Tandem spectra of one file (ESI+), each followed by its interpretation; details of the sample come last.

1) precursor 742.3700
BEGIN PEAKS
> mz[70.066] = 100 C4H8N+
> mz[72.081] = 10 C4H10N+
> mz[84.045] = 6 C4H6NO+
> mz[84.081] = 12 C5H10N+
> mz[86.097] = 39 C5H12N+
> mz[110.071] = 21 C5H8N3+
> mz[116.071] = 7 C5H10NO2+
> mz[129.102] = 22
> mz[136.076] = 5 C8H10NO+
> mz[156.077] = 17 C6H10N3O2+
> mz[169.098] = 5 C8H13N2O2+
> mz[171.077] = 5 C7H11N2O3+
> mz[183.149] = 34 C10H19N2O+
> mz[211.145] = 17 C11H19N2O2+
> mz[230.114] = 13 C9H16N3O4+
> mz[231.098] = 5 C9H15N2O5+
> mz[325.186] = 26
> mz[440.250] = 6
END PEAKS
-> C31H52N9O12+; most likely C31H51N9O12 as [M+H]+. No structure assigned. This scan alone may not settle the call. Confidence 0.74. It comes off at 142 s.

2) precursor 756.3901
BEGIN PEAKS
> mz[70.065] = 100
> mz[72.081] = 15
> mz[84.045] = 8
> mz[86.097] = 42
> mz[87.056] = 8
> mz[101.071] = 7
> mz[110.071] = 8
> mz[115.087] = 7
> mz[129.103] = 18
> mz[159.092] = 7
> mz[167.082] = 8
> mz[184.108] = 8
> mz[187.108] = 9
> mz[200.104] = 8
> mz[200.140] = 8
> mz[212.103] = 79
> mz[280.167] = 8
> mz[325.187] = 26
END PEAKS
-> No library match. No confident formula. Fragments with one fitting formula: 167.082 C8H11N2O2+, 159.092 C10H11N2+, 115.087 C5H11N2O+, 110.071 C5H8N3+, 101.071 C4H9N2O+, 87.056 C3H7N2O+, 86.097 C5H12N+, 84.045 C4H6NO+, 72.081 C4H10N+, 70.065 C4H8N+. Often a marker: 86.097 (leucine or isoleucine immonium), 70.065 (proline immonium); isomers are possible. It comes off at 141 s.

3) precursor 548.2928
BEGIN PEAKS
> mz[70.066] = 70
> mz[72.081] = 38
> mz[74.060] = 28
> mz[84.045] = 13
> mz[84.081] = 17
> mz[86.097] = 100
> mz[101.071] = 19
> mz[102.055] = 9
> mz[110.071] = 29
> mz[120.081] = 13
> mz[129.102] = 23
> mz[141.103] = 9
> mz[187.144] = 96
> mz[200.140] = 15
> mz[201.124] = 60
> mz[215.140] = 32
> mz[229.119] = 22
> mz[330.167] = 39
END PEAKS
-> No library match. No confident formula. Fragments with one fitting formula: 141.103 C7H13N2O+, 120.081 C8H10N+, 110.071 C5H8N3+, 102.055 C4H8NO2+, 101.071 C4H9N2O+, 86.097 C5H12N+, 84.081 C5H10N+, 84.045 C4H6NO+, 74.060 C3H8NO+, 72.081 C4H10N+, 70.066 C4H8N+. Often a marker: 110.071 (histidine immonium), 86.097 (leucine or isoleucine immonium), 84.081 (lysine or pipecolate immonium); isomers are possible. It comes off at 143 s.

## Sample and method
Organism: Mus musculus
MS platform: Q Exactive
Sample metadata: method: reverse phase C18, positive ESI, Q Exactive; material: jejunum; extract: methanol-water (1:1)
Dataset: ABX 3D Mouse Plates 1-16
